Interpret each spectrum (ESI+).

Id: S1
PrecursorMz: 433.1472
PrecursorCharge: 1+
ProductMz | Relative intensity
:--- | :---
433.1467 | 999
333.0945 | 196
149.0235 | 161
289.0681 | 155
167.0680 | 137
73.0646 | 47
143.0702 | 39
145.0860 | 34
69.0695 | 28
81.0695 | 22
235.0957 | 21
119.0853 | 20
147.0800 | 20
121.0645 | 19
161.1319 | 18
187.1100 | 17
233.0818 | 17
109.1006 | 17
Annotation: Tentative composition C20H26NaO9+. Retention time: 933 s.
Peaks:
433.1467 C20H26NaO9+ precursor
333.0945 C15H18NaO7+
289.0681 C13H14NaO6+
235.0957 C13H15O4+
233.0818 C13H13O4+
187.1100 C11H16NaO+
167.0680 C7H12NaO3+
161.1319 C12H17+
149.0235 C8H5O3+
147.0800 C10H11O+
145.0860 C7H13O3+
143.0702 C7H11O3+
121.0645 C8H9O+
119.0853 C9H11+
109.1006 C8H13+
81.0695 C6H9+
73.0646 C4H9O+
69.0695 C5H9+

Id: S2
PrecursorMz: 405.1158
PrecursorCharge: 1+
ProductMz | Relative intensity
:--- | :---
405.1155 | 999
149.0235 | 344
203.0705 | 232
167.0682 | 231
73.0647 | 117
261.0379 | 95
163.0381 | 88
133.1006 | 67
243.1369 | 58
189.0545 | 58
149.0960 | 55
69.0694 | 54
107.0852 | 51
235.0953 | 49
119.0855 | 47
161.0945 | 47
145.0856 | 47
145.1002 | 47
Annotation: Tentative composition C18H22NaO9+. Retention time: 932 s.
Peaks:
405.1155 C18H22NaO9+ precursor
261.0379 C11H10NaO6+
203.0705 C12H11O3+
189.0545 C11H9O3+
167.0682 C7H12NaO3+
163.0381 C9H7O3+
161.0945 C9H14NaO+
149.0960 C10H13O+
149.0235 C8H5O3+
145.1002 C11H13+
145.0856 C7H13O3+
133.1006 C10H13+
119.0855 C9H11+
107.0852 C8H11+
73.0647 C4H9O+
69.0694 C5H9+
Structure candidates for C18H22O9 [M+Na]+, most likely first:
10-epi-Olguine, CC(=O)OC(C)C(C=CC1OC1C1OC(=O)C=CC1OC(C)=O)OC(C)=O, p=20%
none of these, p=80%

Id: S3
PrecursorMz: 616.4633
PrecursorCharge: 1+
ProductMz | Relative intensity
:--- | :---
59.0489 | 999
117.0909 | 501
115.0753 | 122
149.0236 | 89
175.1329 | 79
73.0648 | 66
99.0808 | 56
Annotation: Likely PPG (10), CC(O)COC(C)COC(C)COC(C)COC(C)COC(C)COC(C)COC(C)COC(C)COC(C)CO (C30H62O11, [M+NH4]+). Class: Organooxygen compounds. Retention time: 935 s.
Peaks:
175.1329 C9H19O3+
149.0236 C8H5O3+
117.0909 C6H13O2+
115.0753 C6H11O2+
99.0808 C6H11O+
73.0648 C4H9O+
59.0489 C3H7O+
Structure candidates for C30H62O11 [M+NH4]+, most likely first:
PPG (10), CC(O)COC(C)COC(C)COC(C)COC(C)COC(C)COC(C)COC(C)COC(C)COC(C)CO, p=80%
CC(O)COC(C)COC(C)COC(C)COC(C)COCC(C)OCC(C)OCC(C)OCC(C)OCC(C)O, p=6%
none of these, p=14%

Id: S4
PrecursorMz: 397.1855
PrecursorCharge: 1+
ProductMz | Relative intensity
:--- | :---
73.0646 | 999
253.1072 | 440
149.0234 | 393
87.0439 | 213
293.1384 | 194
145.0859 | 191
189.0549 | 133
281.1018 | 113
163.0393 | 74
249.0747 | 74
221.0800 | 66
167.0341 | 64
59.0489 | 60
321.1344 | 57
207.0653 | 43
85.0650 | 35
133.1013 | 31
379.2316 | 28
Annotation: Ion C20H29O8+, likely [M+H]+ of C20H28O8; structure open. Retention time: 950 s.
Peaks:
321.1344 C17H21O6+
293.1384 C16H21O5+
281.1018 C14H17O6+
253.1072 C13H17O5+
221.0800 C12H13O4+
207.0653 C11H11O4+
189.0549 C11H9O3+
167.0341 C8H7O4+
163.0393 C9H7O3+
149.0234 C8H5O3+
145.0859 C7H13O3+
87.0439 C4H7O2+
73.0646 C4H9O+
59.0489 C3H7O+

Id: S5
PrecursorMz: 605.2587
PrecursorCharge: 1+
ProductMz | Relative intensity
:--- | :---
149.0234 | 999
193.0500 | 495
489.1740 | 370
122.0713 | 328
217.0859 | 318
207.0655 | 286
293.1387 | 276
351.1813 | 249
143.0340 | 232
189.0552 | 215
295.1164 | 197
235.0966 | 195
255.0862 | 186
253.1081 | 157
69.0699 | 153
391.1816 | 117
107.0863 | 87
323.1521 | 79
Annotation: Tentative composition C31H41O12+. Retention time: 953 s.
Peaks:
489.1740 C25H29O10+
391.1816 C14H31O12+
351.1813 C19H27O6+
293.1387 C16H21O5+
255.0862 C12H15O6+
235.0966 C13H15O4+
217.0859 C13H13O3+
207.0655 C11H11O4+
193.0500 C10H9O4+
189.0552 C11H9O3+
149.0234 C8H5O3+
143.0340 C6H7O4+
107.0863 C8H11+
69.0699 C5H9+

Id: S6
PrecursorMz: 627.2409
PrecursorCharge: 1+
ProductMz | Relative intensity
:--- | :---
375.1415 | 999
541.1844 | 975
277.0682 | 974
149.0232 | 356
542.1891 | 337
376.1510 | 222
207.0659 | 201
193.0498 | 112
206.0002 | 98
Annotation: Tentative composition C31H40NaO12+. This scan alone may not settle the call. Retention time: 953 s.
Peaks:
376.1510 C20H24O7+•
375.1415 C18H24NaO7+
277.0682 C12H14NaO6+
207.0659 C11H11O4+
193.0498 C10H9O4+
149.0232 C8H5O3+

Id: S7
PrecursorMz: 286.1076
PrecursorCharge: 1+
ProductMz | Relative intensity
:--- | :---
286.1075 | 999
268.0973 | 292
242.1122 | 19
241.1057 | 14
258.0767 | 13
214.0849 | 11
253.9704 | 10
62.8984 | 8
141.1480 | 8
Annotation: Likely Coumarin 343, O=C(O)c1cc2cc3c4c(c2oc1=O)CCCN4CCC3 (C16H15NO4, [M+H]+). Class: Coumarins and derivatives. Retention time: 939 s.
Peaks:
286.1075 C16H16NO4+ precursor
268.0973 C16H14NO3+
258.0767 C14H12NO4+
Structure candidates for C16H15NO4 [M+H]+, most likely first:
Coumarin 343, O=C(O)c1cc2cc3c4c(c2oc1=O)CCCN4CCC3, p=80%
none of these, p=20%

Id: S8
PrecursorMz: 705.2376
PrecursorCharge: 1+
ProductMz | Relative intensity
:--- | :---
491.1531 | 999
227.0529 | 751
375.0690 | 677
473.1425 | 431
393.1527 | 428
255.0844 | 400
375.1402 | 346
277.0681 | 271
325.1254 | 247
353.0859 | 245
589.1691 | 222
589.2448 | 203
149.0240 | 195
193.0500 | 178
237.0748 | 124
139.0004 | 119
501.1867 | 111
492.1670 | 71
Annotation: Ion C32H42NaO16+, likely [M+Na]+ of C32H42O16; structure open. Retention time: 932 s.
Peaks:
393.1527 C18H26NaO8+
375.1402 C18H24NaO7+
375.0690 C16H16NaO9+
353.0859 C16H17O9+
325.1254 C14H22NaO7+
277.0681 C12H14NaO6+
255.0844 C10H16NaO6+
237.0748 C12H13O5+
227.0529 C8H12NaO6+
193.0500 C10H9O4+
149.0240 C8H5O3+
139.0004 C4H4NaO4+

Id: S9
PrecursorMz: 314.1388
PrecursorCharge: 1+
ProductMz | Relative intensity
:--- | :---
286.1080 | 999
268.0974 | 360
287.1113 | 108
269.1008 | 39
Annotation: Likely Coumarin 314, CCOC(=O)c1cc2cc3c4c(c2oc1=O)CCCN4CCC3 (C18H19NO4, [M+H]+). Class: Coumarins and derivatives. Retention time: 937 s.
Peaks:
286.1080 C16H16NO4+
268.0974 C16H14NO3+
Structure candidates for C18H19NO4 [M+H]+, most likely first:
Coumarin 314, CCOC(=O)c1cc2cc3c4c(c2oc1=O)CCCN4CCC3, p=86%
none of these, p=14%

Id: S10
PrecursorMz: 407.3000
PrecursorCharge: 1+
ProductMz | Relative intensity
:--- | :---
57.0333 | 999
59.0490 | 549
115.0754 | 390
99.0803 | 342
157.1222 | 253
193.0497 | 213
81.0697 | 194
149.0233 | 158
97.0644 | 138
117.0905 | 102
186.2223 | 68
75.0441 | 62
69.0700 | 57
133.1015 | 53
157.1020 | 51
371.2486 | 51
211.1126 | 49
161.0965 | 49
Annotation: Tentatively C=CCOCC(C)OCC(C)OCC(C)OCC(C)OCC(C)OCC(C)O (C21H42O7, [M+H]+). Class: Organooxygen compounds. Retention time: 924 s.
Peaks:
161.0965 C11H13O+
157.1222 C9H17O2+
157.1020 C12H13+
133.1015 C10H13+
117.0905 C6H13O2+
115.0754 C6H11O2+
99.0803 C6H11O+
97.0644 C6H9O+
81.0697 C6H9+
75.0441 C3H7O2+
69.0700 C5H9+
59.0490 C3H7O+
57.0333 C3H5O+
Structure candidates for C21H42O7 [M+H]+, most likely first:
C=CCOCC(C)OCC(C)OCC(C)OCC(C)OCC(C)OCC(C)O, p=52%
none of these, p=48%

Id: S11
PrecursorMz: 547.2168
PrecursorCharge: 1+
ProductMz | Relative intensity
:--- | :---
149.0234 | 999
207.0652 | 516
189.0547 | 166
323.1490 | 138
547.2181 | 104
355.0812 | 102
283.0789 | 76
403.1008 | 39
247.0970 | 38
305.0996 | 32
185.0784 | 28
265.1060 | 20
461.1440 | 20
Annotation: Tentative composition C28H35O11+. Retention time: 951 s.
Peaks:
547.2181 C28H35O11+ precursor
355.0812 C19H15O7+
323.1490 C17H23O6+
207.0652 C11H11O4+
189.0547 C11H9O3+
149.0234 C8H5O3+

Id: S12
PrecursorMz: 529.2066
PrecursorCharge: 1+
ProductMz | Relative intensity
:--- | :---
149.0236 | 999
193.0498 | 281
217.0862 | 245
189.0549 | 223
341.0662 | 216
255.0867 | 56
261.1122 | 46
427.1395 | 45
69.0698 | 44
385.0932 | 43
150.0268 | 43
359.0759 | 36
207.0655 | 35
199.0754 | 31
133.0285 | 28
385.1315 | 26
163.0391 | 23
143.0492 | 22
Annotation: Tentative composition C28H33O10+. Retention time: 946 s.
Peaks:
427.1395 C23H23O8+
385.0932 C20H17O8+
341.0662 C18H13O7+
261.1122 C15H17O4+
255.0867 C12H15O6+
217.0862 C13H13O3+
193.0498 C10H9O4+
189.0549 C11H9O3+
149.0236 C8H5O3+
69.0698 C5H9+

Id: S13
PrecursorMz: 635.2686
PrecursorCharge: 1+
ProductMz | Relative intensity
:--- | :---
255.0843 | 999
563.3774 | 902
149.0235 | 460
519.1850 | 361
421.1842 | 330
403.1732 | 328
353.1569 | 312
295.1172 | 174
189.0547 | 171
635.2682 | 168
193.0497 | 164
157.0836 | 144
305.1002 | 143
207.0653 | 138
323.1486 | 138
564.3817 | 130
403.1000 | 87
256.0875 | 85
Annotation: Tentative composition C30H44NaO13+. Retention time: 943 s.
Peaks:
635.2682 C30H44NaO13+ precursor
519.1850 C24H32NaO11+
403.1732 C20H28NaO7+
403.1000 C18H20NaO9+
353.1569 C16H26NaO7+
323.1486 C17H23O6+
305.1002 C14H18NaO6+
295.1172 C15H19O6+
255.0843 C10H16NaO6+
207.0653 C11H11O4+
193.0497 C10H9O4+
189.0547 C11H9O3+
157.0836 C6H14NaO3+
149.0235 C8H5O3+

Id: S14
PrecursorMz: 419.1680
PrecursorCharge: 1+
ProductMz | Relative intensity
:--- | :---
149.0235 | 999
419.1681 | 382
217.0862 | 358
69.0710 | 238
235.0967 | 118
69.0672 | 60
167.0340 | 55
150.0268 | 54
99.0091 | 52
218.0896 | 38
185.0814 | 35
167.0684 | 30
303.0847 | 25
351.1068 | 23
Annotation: Tentative composition C20H28NaO8+. This ion alone may not settle the call. Retention time: 947 s.
Peaks:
419.1681 C20H28NaO8+ precursor
235.0967 C13H15O4+
217.0862 C13H13O3+
167.0340 C8H7O4+
149.0235 C8H5O3+

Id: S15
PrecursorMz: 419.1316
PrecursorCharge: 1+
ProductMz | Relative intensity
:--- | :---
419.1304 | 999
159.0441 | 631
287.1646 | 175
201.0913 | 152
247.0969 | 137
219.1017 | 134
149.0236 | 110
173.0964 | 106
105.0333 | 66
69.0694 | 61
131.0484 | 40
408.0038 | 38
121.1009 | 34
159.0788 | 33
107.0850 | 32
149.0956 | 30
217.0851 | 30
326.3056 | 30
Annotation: Tentative composition C19H24NaO9+. This scan alone may not settle the call. Retention time: 961 s.
Peaks:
419.1304 C19H24NaO9+ precursor
247.0969 C14H15O4+
219.1017 C13H15O3+
217.0851 C13H13O3+
201.0913 C13H13O2+
173.0964 C12H13O+
159.0788 C9H12NaO+
159.0441 C10H7O2+
149.0956 C10H13O+
149.0236 C8H5O3+
131.0484 C9H7O+
121.1009 C9H13+
107.0850 C8H11+
105.0333 C7H5O+
69.0694 C5H9+

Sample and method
Source given for the study: environmental samples
Instrument: Q Exactive
Preparation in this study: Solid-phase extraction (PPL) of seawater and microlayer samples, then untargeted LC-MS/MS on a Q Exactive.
Extract: solid-phase extraction (PPL)
Material: total organic matter
Setting: seaspray mesocosm
Dataset: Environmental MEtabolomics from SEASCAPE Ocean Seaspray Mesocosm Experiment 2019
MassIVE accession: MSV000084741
